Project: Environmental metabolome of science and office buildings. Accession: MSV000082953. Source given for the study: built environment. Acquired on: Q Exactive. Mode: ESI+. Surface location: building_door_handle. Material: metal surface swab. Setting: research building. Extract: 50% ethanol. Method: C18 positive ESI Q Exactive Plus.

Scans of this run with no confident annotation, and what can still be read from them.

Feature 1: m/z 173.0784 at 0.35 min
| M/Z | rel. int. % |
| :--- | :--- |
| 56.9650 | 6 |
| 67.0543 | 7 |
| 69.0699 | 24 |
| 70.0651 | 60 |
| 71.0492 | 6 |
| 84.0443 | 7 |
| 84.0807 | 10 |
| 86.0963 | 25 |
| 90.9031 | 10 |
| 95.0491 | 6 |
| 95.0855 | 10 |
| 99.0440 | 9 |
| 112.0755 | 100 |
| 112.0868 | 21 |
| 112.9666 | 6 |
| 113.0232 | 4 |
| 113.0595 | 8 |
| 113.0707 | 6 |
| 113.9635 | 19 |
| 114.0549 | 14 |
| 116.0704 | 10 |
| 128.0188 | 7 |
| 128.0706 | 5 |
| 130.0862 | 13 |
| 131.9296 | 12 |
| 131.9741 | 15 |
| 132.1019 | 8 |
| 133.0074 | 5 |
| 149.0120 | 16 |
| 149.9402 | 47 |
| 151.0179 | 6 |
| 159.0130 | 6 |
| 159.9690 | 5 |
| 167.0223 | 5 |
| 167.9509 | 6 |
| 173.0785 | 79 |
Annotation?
Small ions: 116.0704 C5H10NO2+, 114.0549 C5H8NO2+, 113.0707 C5H9N2O+, 112.0868 C5H10N3+, 99.0440 C5H7O2+, 70.0651 C4H8N+.

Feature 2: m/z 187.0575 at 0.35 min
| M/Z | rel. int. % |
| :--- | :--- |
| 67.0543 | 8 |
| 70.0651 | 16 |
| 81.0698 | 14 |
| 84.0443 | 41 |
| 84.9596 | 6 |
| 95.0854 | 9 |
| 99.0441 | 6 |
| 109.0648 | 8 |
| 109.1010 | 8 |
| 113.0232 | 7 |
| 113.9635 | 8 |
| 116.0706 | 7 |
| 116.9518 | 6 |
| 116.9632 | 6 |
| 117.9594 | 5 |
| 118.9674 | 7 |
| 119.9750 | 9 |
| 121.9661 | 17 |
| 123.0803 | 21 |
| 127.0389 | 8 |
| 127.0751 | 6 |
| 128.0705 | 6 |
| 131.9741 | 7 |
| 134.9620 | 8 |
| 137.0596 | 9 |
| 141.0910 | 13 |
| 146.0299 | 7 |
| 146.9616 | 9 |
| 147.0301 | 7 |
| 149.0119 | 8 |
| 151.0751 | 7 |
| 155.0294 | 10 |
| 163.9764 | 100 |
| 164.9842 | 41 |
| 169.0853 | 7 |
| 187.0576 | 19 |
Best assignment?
Small ions: 113.0232 C5H5O3+, 84.0443 C4H6NO+.

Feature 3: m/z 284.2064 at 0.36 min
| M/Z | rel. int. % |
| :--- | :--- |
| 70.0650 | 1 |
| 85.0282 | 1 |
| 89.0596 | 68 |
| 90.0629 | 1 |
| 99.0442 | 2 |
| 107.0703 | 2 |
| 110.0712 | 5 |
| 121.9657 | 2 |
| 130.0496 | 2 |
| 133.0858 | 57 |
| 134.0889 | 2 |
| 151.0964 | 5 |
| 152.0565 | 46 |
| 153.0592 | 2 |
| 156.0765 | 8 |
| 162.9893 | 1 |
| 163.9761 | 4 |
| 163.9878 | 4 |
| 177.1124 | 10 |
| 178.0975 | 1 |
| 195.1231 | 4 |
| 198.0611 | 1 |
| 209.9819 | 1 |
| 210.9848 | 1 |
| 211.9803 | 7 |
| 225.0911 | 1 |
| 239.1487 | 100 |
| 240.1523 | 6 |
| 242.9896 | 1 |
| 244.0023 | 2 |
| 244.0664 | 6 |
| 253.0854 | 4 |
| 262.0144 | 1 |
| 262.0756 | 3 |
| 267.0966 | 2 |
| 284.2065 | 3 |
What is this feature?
Best ion formula, uncertain: C12H30NO6+.
Chance of each structure for C12H26O6 [M+NH4]+: 3,6,9,12,15-Pentaoxaheptadecan-1-ol, CCOCCOCCOCCOCCOCCO 0.26; none of these 0.74
Annotated peaks: 284.2065 C12H30NO6+ (precursor); 239.1487 C10H23O6+ (loss of C2H7N); 195.1231 C8H19O5+ (loss of C4H11NO); 151.0964 C6H15O4+; 89.0596 C4H9O2+

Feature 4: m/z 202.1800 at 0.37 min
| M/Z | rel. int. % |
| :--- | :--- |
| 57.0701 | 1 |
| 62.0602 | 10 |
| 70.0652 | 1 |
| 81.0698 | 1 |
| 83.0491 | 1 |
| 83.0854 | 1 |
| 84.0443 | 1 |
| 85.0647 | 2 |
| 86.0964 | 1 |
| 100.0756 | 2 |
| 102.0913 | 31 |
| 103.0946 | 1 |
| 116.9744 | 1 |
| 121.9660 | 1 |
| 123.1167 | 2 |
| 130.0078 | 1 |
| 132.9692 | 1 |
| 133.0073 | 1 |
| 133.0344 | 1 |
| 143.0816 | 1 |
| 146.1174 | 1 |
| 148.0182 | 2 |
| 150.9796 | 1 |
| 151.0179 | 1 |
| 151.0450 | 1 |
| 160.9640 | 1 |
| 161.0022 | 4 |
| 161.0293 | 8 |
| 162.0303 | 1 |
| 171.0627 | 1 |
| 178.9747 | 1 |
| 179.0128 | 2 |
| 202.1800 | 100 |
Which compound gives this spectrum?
Composition C11H24NO2+; not identified further. This scan alone may not settle the call.
Chance of each structure for C11H23NO2 [M+H]+: 4-Hydroxy-1-(2-hydroxyethyl)-2,2,6,6-tetramethylpiperidine, CC1(C)CC(O)CC(C)(C)N1CCO 0.13; none of these 0.87
Annotated peaks: 202.1800 C11H24NO2+ (precursor); 123.1167 C9H15+ (loss of C2H9NO2); 102.0913 C5H12NO+; 100.0756 C5H10NO+; 85.0647 C5H9O+; 62.0602 C2H8NO+

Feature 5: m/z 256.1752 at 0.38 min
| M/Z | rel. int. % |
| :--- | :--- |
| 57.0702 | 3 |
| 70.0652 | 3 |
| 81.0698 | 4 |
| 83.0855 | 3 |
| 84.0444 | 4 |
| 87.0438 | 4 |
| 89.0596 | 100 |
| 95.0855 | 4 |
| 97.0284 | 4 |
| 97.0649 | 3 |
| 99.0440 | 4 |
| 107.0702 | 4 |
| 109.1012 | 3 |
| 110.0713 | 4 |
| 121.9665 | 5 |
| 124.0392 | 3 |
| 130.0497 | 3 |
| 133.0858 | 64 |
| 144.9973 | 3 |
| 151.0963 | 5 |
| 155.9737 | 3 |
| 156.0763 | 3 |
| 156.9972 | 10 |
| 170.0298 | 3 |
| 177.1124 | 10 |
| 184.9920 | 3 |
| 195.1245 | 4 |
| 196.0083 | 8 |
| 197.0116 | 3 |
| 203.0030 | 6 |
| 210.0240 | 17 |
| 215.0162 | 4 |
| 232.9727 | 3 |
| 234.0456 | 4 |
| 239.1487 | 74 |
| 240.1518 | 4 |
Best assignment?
Likely pentaethylene glycol, OCCOCCOCCOCCOCCO (C10H22O6, [M+NH4]+). Likely class: Organooxygen compounds.
Chance of each structure for C10H22O6 [M+NH4]+: pentaethylene glycol, OCCOCCOCCOCCOCCO 0.87; none of these 0.13
Annotated peaks: 239.1487 C10H23O6+ (loss of NH3); 151.0963 C6H15O4+; 99.0440 C5H7O2+; 89.0596 C4H9O2+; 87.0438 C4H7O2+; 81.0698 C6H9+

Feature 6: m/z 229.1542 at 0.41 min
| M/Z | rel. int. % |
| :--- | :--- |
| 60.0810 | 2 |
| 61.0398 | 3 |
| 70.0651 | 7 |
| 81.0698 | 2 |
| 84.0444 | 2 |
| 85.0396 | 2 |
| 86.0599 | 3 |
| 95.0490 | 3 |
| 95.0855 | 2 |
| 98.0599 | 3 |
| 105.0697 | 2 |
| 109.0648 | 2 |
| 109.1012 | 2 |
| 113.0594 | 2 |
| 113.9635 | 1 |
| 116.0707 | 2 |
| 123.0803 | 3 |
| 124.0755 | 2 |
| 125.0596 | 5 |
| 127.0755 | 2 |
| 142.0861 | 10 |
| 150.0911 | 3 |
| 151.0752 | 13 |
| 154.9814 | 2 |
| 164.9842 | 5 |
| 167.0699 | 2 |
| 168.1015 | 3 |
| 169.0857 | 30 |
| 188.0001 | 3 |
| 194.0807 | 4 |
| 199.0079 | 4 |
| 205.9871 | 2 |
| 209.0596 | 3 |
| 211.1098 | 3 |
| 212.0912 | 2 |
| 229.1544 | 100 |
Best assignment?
Best ion formula, uncertain: C11H21N2O3+.
Annotated peaks: 229.1544 C11H21N2O3+ (precursor); 169.0857 C9H13O3+ (loss of C2H8N2); 168.1015 C9H14NO2+ (loss of C2H7NO); 151.0752 C9H11O2+ (loss of C2H10N2O); 150.0911 C9H12NO+ (loss of C2H9NO2); 142.0861 C7H12NO2+ (loss of C4H9NO); 127.0755 C7H11O2+; 125.0596 C7H9O2+; 124.0755 C7H10NO+; 123.0803 C8H11O+; 116.0707 C5H10NO2+; 113.0594 C6H9O2+; 109.1012 C8H13+; 109.0648 C7H9O+; 105.0697 C8H9+; 98.0599 C5H8NO+; 95.0855 C7H11+; 95.0490 C6H7O+; 86.0599 C4H8NO+; 85.0396 C3H5N2O+; 84.0444 C4H6NO+; 81.0698 C6H9+; 70.0651 C4H8N+; 60.0810 C3H10N+

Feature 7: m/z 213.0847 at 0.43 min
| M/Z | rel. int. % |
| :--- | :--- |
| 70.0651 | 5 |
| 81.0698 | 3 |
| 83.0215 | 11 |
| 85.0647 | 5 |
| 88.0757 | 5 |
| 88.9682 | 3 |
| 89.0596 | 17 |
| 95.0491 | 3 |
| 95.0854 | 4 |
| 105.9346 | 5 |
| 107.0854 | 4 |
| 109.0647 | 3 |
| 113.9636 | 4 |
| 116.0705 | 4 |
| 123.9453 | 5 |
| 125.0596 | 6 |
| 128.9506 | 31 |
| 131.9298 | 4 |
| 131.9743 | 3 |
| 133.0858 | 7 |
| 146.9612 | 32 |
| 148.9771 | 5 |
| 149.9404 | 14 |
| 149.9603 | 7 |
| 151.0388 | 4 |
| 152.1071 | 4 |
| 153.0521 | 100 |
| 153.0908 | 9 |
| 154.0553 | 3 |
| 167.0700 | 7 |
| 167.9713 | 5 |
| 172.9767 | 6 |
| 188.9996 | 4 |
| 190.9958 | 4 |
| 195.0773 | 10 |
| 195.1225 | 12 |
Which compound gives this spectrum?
Small ions: 89.0596 C4H9O2+, 70.0651 C4H8N+.

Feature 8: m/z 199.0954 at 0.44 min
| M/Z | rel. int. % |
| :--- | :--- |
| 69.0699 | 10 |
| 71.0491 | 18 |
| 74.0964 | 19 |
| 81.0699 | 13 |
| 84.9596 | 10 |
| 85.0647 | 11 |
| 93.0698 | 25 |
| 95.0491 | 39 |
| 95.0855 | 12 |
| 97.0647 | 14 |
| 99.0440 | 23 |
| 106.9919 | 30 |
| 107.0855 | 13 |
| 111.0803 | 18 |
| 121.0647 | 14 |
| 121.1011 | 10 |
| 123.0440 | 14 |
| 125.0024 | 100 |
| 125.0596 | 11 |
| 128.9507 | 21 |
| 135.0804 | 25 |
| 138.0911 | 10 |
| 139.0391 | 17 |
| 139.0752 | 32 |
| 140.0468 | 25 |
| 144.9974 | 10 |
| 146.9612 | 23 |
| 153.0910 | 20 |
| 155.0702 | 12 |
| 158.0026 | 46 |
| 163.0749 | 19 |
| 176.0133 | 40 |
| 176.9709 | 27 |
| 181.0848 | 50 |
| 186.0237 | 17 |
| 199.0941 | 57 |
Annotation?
Mass differences fit H2O to 181.0848, CH2O2 to 153.0910, C2H4O2 to 139.0752, CH2O2 + H2O to 135.0804. Small ions: 155.0702 C8H11O3+, 153.0910 C9H13O2+, 139.0391 C7H7O3+, 138.0911 C8H12NO+, 135.0804 C9H11O+, 125.0596 C7H9O2+, 123.0440 C7H7O2+, 121.1011 C9H13+, 121.0647 C8H9O+, 111.0803 C7H11O+, 107.0855 C8H11+, 99.0440 C5H7O2+, 97.0647 C6H9O+, 95.0855 C7H11+, 95.0491 C6H7O+, 93.0698 C7H9+, 85.0647 C5H9O+, 81.0699 C6H9+, 71.0491 C4H7O+, 69.0699 C5H9+.

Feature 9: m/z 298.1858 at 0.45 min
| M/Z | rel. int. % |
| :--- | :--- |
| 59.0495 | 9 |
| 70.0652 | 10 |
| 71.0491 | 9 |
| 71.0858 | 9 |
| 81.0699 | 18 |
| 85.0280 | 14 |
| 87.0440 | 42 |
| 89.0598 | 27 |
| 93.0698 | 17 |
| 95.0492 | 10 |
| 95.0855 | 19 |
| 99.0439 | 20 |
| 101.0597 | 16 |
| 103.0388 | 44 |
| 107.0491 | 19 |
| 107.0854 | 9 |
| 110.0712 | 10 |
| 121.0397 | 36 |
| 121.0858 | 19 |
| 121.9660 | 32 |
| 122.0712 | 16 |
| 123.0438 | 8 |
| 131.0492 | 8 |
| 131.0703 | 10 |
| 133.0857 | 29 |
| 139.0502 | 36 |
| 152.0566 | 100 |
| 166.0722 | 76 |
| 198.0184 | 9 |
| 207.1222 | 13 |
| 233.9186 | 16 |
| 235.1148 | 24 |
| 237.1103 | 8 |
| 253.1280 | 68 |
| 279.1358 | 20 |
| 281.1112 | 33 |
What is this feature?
Composition C12H28NO7+; not identified further. This scan alone may not settle the call.

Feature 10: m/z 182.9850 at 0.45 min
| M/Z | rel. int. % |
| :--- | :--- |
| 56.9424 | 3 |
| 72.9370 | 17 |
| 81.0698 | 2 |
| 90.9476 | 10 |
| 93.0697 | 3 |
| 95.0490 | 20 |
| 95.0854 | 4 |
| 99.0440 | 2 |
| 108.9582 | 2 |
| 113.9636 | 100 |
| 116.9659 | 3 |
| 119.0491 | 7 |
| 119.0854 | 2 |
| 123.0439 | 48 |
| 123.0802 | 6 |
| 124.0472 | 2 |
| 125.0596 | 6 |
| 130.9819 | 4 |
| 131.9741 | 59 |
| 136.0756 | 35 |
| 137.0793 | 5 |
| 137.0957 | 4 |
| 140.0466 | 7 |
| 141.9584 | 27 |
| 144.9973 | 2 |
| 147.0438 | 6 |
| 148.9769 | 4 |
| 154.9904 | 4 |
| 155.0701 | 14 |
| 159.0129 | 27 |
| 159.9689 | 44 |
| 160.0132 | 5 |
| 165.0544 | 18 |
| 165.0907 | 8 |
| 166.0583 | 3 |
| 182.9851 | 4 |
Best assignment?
Probably not a sample metabolite as such: iron adduct ion, FeC5H7N2O2+.

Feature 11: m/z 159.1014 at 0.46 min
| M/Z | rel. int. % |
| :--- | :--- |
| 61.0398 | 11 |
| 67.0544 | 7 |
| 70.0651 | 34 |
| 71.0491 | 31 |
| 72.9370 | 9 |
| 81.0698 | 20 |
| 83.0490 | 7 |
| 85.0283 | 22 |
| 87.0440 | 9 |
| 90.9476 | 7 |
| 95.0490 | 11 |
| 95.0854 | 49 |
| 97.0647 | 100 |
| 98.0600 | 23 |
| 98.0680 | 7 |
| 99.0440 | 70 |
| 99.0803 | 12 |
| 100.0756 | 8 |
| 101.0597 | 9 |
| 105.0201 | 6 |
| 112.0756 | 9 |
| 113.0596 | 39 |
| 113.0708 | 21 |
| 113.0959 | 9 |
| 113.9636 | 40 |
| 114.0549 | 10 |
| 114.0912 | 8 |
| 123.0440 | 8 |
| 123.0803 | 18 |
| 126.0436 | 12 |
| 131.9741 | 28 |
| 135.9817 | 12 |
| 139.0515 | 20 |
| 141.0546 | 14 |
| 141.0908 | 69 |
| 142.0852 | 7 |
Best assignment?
Mass differences fit H2O to 141.0908, 2 H2O to 123.0803, C2H6O to 113.0596, CH2O2 + H2O to 95.0854. Small ions: 141.0908 C8H13O2+, 114.0912 C6H12NO+, 114.0549 C5H8NO2+, 113.0959 C7H13O+, 113.0708 C5H9N2O+, 113.0596 C6H9O2+, 112.0756 C6H10NO+, 101.0597 C5H9O2+, 100.0756 C5H10NO+, 99.0803 C6H11O+, 99.0440 C5H7O2+, 98.0600 C5H8NO+, 97.0647 C6H9O+, 95.0854 C7H11+, 87.0440 C4H7O2+, 85.0283 C4H5O2+, 83.0490 C5H7O+, 81.0698 C6H9+, 71.0491 C4H7O+, 67.0544 C5H7+.

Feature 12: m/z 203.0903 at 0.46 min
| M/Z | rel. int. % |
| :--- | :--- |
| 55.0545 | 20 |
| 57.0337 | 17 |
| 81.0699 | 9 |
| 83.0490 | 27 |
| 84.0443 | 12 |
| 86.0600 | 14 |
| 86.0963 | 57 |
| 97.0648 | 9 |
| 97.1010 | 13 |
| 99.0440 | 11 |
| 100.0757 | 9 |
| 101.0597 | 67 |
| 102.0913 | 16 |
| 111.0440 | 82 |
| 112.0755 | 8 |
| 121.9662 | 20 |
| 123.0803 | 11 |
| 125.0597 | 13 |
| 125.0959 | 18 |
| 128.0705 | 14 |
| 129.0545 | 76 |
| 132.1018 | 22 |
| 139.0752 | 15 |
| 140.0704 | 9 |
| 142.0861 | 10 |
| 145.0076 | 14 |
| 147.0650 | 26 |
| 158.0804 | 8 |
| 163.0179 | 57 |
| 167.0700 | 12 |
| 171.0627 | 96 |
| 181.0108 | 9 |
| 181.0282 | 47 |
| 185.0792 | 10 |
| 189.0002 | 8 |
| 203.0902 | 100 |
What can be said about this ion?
Mass differences fit H2O to 185.0792, 2 H2O to 167.0700, CH2O2 + H2O to 139.0752, C6H10O4 to 57.0337. Small ions: 147.0650 C6H11O4+, 142.0861 C7H12NO2+, 140.0704 C7H10NO2+, 129.0545 C6H9O3+, 128.0705 C6H10NO2+, 125.0959 C8H13O+, 125.0597 C7H9O2+, 123.0803 C8H11O+, 112.0755 C6H10NO+, 111.0440 C6H7O2+, 101.0597 C5H9O2+, 100.0757 C5H10NO+, 99.0440 C5H7O2+, 97.1010 C7H13+, 97.0648 C6H9O+, 86.0600 C4H8NO+, 84.0443 C4H6NO+, 83.0490 C5H7O+, 81.0699 C6H9+, 57.0337 C3H5O+, 55.0545 C4H7+.

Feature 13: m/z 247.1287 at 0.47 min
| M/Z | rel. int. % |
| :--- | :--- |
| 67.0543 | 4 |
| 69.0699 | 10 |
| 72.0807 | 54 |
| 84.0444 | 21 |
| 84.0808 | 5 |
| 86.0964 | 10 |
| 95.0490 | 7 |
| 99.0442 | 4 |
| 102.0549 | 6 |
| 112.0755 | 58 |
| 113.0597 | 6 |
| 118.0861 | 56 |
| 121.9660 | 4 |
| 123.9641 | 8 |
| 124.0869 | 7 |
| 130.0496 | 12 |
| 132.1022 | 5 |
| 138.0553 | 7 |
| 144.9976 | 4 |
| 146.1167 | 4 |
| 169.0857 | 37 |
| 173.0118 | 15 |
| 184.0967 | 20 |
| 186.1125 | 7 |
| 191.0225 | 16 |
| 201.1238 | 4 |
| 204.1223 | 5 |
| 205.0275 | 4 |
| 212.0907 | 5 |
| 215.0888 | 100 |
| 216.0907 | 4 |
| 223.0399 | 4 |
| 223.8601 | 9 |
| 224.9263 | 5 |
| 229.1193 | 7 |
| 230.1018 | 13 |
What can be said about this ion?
Ion C10H19N2O5+, likely [M+H]+ of C10H18N2O5; structure open. Likely class: Carboxylic acids and derivatives.
Chance of each structure for C10H18N2O5 [M+H]+: gamma-glutamylvaline, CC(C)C(NC(=O)CCC(N)C(=O)O)C(=O)O 0.19; 2-amino-5-[[(1S)-1-carboxybutyl]amino]-5-oxopentanoic acid, CCCC(NC(=O)CCC(N)C(=O)O)C(=O)O 0.08; none of these 0.73
Annotated peaks: 230.1018 C10H16NO5+ (loss of NH3); 212.0907 C10H14NO4+ (loss of H2O + NH3); 204.1223 C9H18NO4+ (loss of HNCO); 201.1238 C9H17N2O3+ (loss of CH2O2); 186.1125 C9H16NO3+ (loss of CH3NO2); 184.0967 C9H14NO3+ (loss of CH5NO2); 169.0857 C9H13O3+ (loss of CH6N2O2); 138.0553 C7H8NO2+; 132.1022 C6H14NO2+; 130.0496 C5H8NO3+; 118.0861 C5H12NO2+; 113.0597 C6H9O2+; 112.0755 C6H10NO+; 102.0549 C4H8NO2+; 99.0442 C5H7O2+; 95.0490 C6H7O+; 86.0964 C5H12N+; 84.0808 C5H10N+; 84.0444 C4H6NO+; 72.0807 C4H10N+; 69.0699 C5H9+; 67.0543 C5H7+

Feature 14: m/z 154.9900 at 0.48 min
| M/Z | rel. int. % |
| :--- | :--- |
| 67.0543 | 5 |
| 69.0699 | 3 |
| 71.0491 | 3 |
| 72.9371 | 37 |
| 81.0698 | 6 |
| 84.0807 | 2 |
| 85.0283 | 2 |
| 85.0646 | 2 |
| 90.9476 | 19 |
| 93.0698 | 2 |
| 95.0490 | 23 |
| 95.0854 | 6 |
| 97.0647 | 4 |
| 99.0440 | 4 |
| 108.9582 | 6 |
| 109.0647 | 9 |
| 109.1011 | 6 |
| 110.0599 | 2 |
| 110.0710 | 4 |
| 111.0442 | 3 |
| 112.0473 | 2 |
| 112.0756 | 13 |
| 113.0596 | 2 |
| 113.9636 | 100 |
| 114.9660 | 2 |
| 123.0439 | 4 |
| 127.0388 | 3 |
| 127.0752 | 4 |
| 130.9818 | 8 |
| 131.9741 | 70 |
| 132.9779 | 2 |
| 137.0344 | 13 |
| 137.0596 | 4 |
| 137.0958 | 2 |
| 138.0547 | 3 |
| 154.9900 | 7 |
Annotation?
Probably not a sample metabolite as such: iron adduct ion, FeC4H7N2O+.

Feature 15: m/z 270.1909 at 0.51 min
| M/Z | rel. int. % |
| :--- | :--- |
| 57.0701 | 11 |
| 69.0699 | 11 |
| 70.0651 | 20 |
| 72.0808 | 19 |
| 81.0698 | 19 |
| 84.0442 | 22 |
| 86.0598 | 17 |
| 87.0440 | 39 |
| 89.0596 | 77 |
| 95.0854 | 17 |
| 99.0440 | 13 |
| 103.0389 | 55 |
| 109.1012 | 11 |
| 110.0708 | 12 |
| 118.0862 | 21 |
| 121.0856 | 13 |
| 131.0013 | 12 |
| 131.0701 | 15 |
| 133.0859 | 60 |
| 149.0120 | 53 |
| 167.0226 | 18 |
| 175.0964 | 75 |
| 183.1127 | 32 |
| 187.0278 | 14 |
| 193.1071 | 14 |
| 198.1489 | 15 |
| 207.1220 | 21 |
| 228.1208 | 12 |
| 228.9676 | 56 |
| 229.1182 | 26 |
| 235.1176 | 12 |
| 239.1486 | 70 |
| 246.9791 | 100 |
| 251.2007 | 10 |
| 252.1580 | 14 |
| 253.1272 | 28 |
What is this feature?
Mass differences fit CH5N to 239.1486. Small ions: 121.0856 C5H13O3+, 110.0708 C5H8N3+, 70.0651 C4H8N+, 69.0699 C5H9+, 57.0701 C4H9+.

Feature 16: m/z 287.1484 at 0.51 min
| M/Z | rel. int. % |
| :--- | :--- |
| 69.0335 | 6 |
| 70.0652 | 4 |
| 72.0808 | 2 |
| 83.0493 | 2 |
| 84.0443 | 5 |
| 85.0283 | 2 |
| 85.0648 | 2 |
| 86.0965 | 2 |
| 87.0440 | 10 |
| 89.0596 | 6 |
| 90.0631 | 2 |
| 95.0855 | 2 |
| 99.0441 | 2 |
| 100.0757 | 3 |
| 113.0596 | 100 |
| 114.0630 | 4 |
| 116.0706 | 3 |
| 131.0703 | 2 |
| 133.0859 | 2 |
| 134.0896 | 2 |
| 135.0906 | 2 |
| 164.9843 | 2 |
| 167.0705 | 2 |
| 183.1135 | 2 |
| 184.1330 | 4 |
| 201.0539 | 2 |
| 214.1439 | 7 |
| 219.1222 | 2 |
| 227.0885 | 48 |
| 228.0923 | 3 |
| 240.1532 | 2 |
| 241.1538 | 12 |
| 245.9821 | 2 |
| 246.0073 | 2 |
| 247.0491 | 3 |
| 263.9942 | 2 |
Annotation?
Best ion formula, uncertain: C14H23O6+. This scan alone may not settle the call.
Chance of each structure for C14H22O6 [M+H]+: C=C(C)C(=O)OCCOCCOCCOC(=O)C(=C)C 0.33; none of these 0.67
Annotated peaks: 113.0596 C6H9O2+; 89.0596 C4H9O2+; 87.0440 C4H7O2+; 69.0335 C4H5O+
